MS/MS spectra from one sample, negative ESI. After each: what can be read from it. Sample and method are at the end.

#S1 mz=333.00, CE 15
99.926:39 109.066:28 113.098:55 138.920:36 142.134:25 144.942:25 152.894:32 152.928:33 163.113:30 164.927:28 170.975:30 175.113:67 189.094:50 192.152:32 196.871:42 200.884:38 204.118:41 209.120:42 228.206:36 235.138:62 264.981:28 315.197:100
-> Unknown. RT 661 s.

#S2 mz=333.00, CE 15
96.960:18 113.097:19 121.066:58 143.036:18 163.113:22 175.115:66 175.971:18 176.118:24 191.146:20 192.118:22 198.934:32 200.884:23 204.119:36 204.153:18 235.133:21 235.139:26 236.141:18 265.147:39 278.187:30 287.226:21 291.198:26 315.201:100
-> Not annotated. RT 665 s.

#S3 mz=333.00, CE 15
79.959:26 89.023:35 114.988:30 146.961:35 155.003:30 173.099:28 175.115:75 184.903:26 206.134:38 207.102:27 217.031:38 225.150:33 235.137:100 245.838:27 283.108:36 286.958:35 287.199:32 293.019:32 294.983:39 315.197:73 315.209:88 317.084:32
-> Unknown. RT 671 s.

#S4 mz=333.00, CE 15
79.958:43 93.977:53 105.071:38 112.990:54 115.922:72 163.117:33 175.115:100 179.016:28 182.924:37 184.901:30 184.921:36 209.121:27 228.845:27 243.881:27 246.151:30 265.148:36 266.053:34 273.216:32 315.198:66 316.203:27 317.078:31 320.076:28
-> Not annotated. RT 695 s.

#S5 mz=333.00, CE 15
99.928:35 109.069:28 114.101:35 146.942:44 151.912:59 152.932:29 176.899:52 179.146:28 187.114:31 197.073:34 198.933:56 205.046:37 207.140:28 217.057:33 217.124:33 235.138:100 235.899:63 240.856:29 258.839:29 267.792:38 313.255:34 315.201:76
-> Not annotated. RT 697 s.

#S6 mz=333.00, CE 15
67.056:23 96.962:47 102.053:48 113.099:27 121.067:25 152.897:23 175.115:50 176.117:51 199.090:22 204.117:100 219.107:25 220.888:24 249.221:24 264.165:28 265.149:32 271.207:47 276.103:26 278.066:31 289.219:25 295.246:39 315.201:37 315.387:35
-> No confident match or formula. RT 739 s.

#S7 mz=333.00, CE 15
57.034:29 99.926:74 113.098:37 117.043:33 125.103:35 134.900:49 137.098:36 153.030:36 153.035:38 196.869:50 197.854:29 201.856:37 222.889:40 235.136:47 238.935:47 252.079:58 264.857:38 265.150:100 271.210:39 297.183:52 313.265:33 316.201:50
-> No confident match or formula. RT 764 s.

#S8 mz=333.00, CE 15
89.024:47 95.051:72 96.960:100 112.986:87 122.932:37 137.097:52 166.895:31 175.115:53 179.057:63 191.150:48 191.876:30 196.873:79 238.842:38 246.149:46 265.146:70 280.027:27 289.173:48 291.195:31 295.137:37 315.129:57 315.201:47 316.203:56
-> Not annotated. RT 772 s.

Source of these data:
Instrument: Waters SYNAPT G2-S
